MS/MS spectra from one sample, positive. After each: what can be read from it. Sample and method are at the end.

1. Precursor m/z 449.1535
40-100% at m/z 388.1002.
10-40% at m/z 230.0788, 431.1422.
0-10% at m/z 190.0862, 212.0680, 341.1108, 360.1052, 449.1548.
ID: Losses from the precursor: H2O to 431.1422. No confident formula. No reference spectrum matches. Eluted at 2.6 min.

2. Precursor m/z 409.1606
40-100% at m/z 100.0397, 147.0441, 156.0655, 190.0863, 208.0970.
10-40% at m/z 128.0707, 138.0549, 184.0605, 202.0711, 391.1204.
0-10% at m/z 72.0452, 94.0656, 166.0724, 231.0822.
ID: Candidate ion formulas, none certain: C19H25N2O8+ 0.67. The first would be C19H24N2O8 as [M+H]+. Assuming C19H25N2O8+: fragments: 208.0970 C11H14NO3+, 202.0711 C8H12NO5+, 190.0863 C11H12NO2+, 184.0605 C8H10NO4+, 156.0655 C7H10NO3+, 147.0441 C9H7O2+, 138.0549 C7H8NO2+, 128.0707 C6H10NO2+, 100.0397 C4H6NO2+, 94.0656 C6H8N+. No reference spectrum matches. Eluted at 2.6 min.

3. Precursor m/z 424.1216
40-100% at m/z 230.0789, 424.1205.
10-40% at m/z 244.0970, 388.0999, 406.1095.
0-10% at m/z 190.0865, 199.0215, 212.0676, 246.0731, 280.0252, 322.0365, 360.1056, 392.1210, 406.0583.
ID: Likely formula C17H23NO10 ([M+Na]+, ion C17H23NNaO10+). Eluted at 2.9 min.
Peaks: 424.1205 C17H23NNaO10+ precursor; 360.1056 C16H19NNaO7+ (CH2O2 + H2O lost); 244.0970 C14H14NO3+ (C3H9NaO7 lost); 230.0789 C11H13NNaO3+ (C6H10O7 lost); 212.0676 C11H11NNaO2+; 199.0215 C6H8NaO6+; 190.0865 C11H12NO2+

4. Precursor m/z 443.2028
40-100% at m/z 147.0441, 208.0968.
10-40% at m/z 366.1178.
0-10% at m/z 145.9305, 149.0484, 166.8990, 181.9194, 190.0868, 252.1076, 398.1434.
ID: Ion formula probably C20H31N2O9+. Eluted at 2.9 min.
Peaks: 366.1178 C17H20NO8+ (C3H11NO lost); 252.1076 C9H18NO7+ (C11H13NO2 lost); 208.0968 C11H14NO3+; 190.0868 C11H12NO2+; 147.0441 C9H7O2+

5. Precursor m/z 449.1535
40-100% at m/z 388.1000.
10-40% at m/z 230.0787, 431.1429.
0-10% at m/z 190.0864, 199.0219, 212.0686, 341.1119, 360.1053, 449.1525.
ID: Ion formula probably C19H26N2NaO9+. Another ion of the same compound would help confirm this. Eluted at 3.0 min.
Peaks: 449.1525 C19H26N2NaO9+ precursor; 431.1429 C19H24N2NaO8+ (H2O lost); 388.1000 C17H19NNaO8+ (C2H7NO lost); 360.1053 C16H19NNaO7+ (C3H7NO2 lost); 230.0787 C11H13NNaO3+; 199.0219 C6H8NaO6+; 190.0864 C11H12NO2+

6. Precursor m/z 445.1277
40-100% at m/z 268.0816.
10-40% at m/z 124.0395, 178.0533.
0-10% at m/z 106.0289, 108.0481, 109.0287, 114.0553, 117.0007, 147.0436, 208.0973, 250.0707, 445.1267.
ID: Candidate ion formulas, none certain: C18H25N2O9S+ 0.77. The first would be C18H24N2O9S as [M+H]+. Assuming C18H25N2O9S+: assigned ions: 268.0816 C12H14NO6+, 250.0707 C12H12NO5+, 208.0973 C11H14NO3+, 178.0533 C6H12NO3S+, 124.0395 C6H6NO2+, 117.0007 C4H5O2S+, 114.0553 C5H8NO2+, 108.0481 C3H10NOS+, 106.0289 C6H4NO+. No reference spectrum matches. Eluted at 3.1 min.

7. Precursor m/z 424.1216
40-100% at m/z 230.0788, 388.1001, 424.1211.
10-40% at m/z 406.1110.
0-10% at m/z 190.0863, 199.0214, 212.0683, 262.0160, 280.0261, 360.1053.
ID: Likely formula C17H23NO10 ([M+Na]+, ion C17H23NNaO10+). Eluted at 3.3 min.
Peaks: 424.1211 C17H23NNaO10+ precursor; 406.1110 C17H21NNaO9+ (H2O lost); 360.1053 C16H19NNaO7+ (CH2O2 + H2O lost); 230.0788 C11H13NNaO3+ (C6H10O7 lost); 212.0683 C11H11NNaO2+; 190.0863 C11H12NO2+

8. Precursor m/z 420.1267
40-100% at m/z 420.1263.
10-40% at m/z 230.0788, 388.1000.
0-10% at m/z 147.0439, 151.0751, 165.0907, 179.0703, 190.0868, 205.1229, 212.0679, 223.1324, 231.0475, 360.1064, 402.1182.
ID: Likely formula C18H23NO9 ([M+Na]+, ion C18H23NNaO9+). Eluted at 3.3 min.
Peaks: 420.1263 C18H23NNaO9+ precursor; 388.1000 C17H19NNaO8+ (CH4O lost); 360.1064 C16H19NNaO7+ (C2H4O2 lost); 231.0475 C7H12NaO7+ (C11H11NO2 lost); 230.0788 C11H13NNaO3+ (C7H10O6 lost); 223.1324 C13H19O3+ (C5H4NNaO6 lost); 205.1229 C13H17O2+; 190.0868 C11H12NO2+; 179.0703 C10H11O3+; 147.0439 C9H7O2+

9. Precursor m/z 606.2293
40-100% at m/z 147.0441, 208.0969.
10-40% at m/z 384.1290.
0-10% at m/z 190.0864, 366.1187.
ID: Candidate ion formulas, none certain: C28H36N3O12+ 0.38. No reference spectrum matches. Eluted at 3.4 min.

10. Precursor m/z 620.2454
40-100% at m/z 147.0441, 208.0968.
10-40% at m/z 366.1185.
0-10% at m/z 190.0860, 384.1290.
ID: Candidate ion formulas, none certain: C29H38N3O12+ 0.17. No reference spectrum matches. Eluted at 3.4 min.

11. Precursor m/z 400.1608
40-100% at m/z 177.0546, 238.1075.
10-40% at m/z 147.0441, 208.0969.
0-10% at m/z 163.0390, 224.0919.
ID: Likely formula C18H25NO9 ([M+H]+, ion C18H26NO9+). Eluted at 3.4 min.
Peaks: 238.1075 C12H16NO4+ (C6H10O5 lost); 224.0919 C11H14NO4+ (C7H12O5 lost); 208.0969 C11H14NO3+ (C7H12O6 lost); 177.0546 C10H9O3+; 163.0390 C9H7O3+; 147.0441 C9H7O2+

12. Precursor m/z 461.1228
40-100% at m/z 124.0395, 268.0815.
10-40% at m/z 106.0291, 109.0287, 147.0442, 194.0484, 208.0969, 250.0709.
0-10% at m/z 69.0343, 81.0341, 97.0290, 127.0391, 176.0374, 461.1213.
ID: Candidate ion formulas, none certain: C18H25N2O10S+ 0.84. The first would be C18H24N2O10S as [M+H]+. Assuming C18H25N2O10S+: peaks explained: 268.0815 C12H14NO6+, 250.0709 C12H12NO5+, 208.0969 C11H14NO3+, 194.0484 C6H12NO4S+, 176.0374 C6H10NO3S+, 147.0442 C9H7O2+, 127.0391 C6H7O3+, 124.0395 C6H6NO2+, 109.0287 C6H5O2+, 106.0291 C6H4NO+, 81.0341 C5H5O+. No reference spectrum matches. Eluted at 3.4 min.

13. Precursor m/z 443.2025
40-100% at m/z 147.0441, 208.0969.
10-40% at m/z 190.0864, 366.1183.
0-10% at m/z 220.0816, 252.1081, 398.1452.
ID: Ion formula probably C20H31N2O9+. Eluted at 3.6 min.
Peaks: 366.1183 C17H20NO8+ (C3H11NO lost); 208.0969 C11H14NO3+; 190.0864 C11H12NO2+; 147.0441 C9H7O2+

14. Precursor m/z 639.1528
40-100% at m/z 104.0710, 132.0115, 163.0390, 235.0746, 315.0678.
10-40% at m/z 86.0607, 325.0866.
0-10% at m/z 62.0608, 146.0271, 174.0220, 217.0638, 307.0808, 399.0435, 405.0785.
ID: Small ions: 104.0710 C4H10NO2+, 86.0607 C4H8NO+. No confident formula. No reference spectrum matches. Eluted at 3.6 min.

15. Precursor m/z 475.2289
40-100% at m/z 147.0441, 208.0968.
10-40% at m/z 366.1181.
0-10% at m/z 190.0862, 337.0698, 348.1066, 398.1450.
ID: Ion formula probably C21H35N2O10+. Another ion of the same compound would help confirm this. Eluted at 3.6 min.
Peaks: 208.0968 C11H14NO3+; 190.0862 C11H12NO2+; 147.0441 C9H7O2+

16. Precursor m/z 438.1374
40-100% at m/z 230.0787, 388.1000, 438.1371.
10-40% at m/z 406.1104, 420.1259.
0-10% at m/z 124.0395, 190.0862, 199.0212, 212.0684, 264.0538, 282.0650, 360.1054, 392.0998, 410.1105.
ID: Ion formula probably C18H25NNaO10+. Another ion of the same compound would help confirm this. Eluted at 3.7 min.
Peaks: 438.1371 C18H25NNaO10+ precursor; 420.1259 C18H23NNaO9+ (H2O lost); 406.1104 C17H21NNaO9+ (CH4O lost); 360.1054 C16H19NNaO7+ (C2H6O3 lost); 230.0787 C11H13NNaO3+; 212.0684 C11H11NNaO2+; 199.0212 C6H8NaO6+; 190.0862 C11H12NO2+

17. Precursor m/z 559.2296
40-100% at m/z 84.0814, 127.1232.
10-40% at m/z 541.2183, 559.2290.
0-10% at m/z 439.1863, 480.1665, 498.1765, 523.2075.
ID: Losses from the precursor: H2O to 541.2183. Candidate ion formulas, none certain: C28H35N2O10+ 0.63. The first would be C28H34N2O10 as [M+H]+. Assuming C28H35N2O10+: peaks explained: 541.2183 C28H33N2O9+, 439.1863 C24H27N2O6+, 127.1232 C7H15N2+, 84.0814 C5H10N+. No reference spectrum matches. Eluted at 3.7 min.

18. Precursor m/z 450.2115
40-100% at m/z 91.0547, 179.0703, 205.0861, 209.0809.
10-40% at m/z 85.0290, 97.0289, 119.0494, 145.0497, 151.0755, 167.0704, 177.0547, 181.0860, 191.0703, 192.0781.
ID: Ion formula probably C23H32NO8+. Eluted at 3.9 min.
Peaks: 209.0809 C11H13O4+; 205.0861 C12H13O3+; 192.0781 C11H12O3+•; 191.0703 C11H11O3+; 181.0860 C10H13O3+; 179.0703 C10H11O3+; 177.0547 C10H9O3+; 167.0704 C9H11O3+; 151.0755 C9H11O2+; 145.0497 C6H9O4+; 119.0494 C8H7O+; 97.0289 C5H5O2+; 91.0547 C7H7+; 85.0290 C4H5O2+

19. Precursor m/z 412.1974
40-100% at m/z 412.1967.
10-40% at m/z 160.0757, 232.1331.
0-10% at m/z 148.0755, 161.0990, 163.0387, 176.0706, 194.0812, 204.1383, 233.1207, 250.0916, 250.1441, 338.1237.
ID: Likely formula C20H29NO8 ([M+H]+, ion C20H30NO8+). A better scan would help confirm this. Eluted at 4.2 min.
Peaks: 412.1967 C20H30NO8+ precursor; 338.1237 C16H20NO7+ (C4H10O lost); 250.1441 C14H20NO3+ (C6H10O5 lost); 232.1331 C14H18NO2+ (C6H12O6 lost); 204.1383 C13H18NO+; 176.0706 C10H10NO2+; 163.0387 C9H7O3+; 160.0757 C10H10NO+; 148.0755 C9H10NO+

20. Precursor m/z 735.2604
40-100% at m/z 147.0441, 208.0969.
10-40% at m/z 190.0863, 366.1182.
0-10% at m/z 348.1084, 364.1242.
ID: Candidate ion formulas, none certain: C34H43N2O16+ 0.39. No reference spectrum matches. Eluted at 4.2 min.

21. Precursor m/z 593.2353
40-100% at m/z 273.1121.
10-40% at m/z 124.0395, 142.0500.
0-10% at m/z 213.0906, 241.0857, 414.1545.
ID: Small ions: 142.0500 C6H8NO3+, 124.0395 C6H6NO2+. Candidate ion formulas, none certain: C28H37N2O12+ 0.20. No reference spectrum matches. Eluted at 4.3 min.

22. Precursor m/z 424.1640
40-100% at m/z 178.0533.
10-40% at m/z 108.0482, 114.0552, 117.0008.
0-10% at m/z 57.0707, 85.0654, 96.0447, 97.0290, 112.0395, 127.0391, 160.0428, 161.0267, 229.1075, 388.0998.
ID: Small ions: 114.0552 C5H8NO2+. Candidate ion formulas, none certain: C17H30NO9S+ 0.26. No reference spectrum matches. Eluted at 4.3 min.

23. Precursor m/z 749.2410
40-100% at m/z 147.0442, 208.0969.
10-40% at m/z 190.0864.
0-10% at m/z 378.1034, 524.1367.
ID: Candidate ion formulas, none certain: C34H41N2O17+ 0.51. Assuming C34H41N2O17+: assigned ions: 378.1034 C14H20NO11+, 208.0969 C11H14NO3+, 190.0864 C11H12NO2+, 147.0442 C9H7O2+. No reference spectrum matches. Eluted at 4.4 min.

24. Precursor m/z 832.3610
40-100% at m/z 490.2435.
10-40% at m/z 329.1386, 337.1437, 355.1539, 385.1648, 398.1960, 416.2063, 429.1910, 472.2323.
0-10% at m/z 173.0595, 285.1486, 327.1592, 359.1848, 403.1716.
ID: Ion formula probably C38H58NO19+. Eluted at 4.4 min.
Peaks: 490.2435 C26H36NO8+; 472.2323 C26H34NO7+; 429.1910 C24H29O7+; 416.2063 C23H30NO6+; 398.1960 C23H28NO5+; 385.1648 C22H25O6+; 359.1848 C21H27O5+; 355.1539 C21H23O5+; 337.1437 C21H21O4+; 329.1386 C19H21O5+; 327.1592 C20H23O4+; 285.1486 C18H21O3+; 173.0595 C11H9O2+

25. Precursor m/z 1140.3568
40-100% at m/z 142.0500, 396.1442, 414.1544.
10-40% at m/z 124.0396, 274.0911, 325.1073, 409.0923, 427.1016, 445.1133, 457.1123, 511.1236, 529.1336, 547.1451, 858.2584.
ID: Small ions: 142.0500 C6H8NO3+, 124.0396 C6H6NO2+. No confident formula. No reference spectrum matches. Eluted at 4.4 min.

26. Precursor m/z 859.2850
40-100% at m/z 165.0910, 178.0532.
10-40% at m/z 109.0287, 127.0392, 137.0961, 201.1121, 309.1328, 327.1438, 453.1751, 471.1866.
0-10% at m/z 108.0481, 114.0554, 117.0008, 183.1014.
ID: Small ions: 137.0961 C9H13O+, 127.0392 C6H7O3+, 114.0554 C5H8NO2+, 109.0287 C6H5O2+. No confident formula. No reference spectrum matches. Eluted at 4.5 min.

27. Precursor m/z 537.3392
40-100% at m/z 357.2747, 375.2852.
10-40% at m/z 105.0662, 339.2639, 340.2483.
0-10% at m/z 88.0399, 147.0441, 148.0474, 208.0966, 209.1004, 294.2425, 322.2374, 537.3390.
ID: Losses from the precursor: C6H10O5 to 375.2852, C6H12O6 to 357.2747. Small ions: 105.0662 C3H9N2O2+, 88.0399 C3H6NO2+. Candidate ion formulas, none certain: C26H45N6O6+ 0.15. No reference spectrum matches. Eluted at 4.5 min.

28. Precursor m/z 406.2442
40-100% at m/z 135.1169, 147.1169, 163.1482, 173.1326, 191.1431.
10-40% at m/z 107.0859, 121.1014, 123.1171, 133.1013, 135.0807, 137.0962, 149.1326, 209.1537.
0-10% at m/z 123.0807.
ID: Likely formula C19H32O8 ([M+NH4]+, ion C19H36NO8+). A better scan would help confirm this. Eluted at 4.5 min.
Peaks: 209.1537 C13H21O2+ (C6H15NO6 lost); 191.1431 C13H19O+; 173.1326 C13H17+; 163.1482 C12H19+; 149.1326 C11H17+; 147.1169 C11H15+; 137.0962 C9H13O+; 135.1169 C10H15+; 135.0807 C9H11O+; 133.1013 C10H13+; 123.1171 C9H15+; 123.0807 C8H11O+; 121.1014 C9H13+; 107.0859 C8H11+

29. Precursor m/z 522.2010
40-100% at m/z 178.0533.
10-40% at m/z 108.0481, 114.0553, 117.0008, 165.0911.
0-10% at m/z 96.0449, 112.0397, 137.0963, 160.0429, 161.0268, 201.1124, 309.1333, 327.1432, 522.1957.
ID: Small ions: 137.0963 C9H13O+, 114.0553 C5H8NO2+. Candidate ion formulas, none certain: C22H36NO11S+ 0.35. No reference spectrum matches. Eluted at 4.7 min.

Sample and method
Source: Pachystachys lutea
Acquired on: Orbitrap Fusion
Study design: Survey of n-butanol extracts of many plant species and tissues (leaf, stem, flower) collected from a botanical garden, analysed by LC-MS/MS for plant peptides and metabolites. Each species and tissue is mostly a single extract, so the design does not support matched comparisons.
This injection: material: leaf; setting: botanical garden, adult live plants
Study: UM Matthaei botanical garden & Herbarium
Tags: Plant peptides
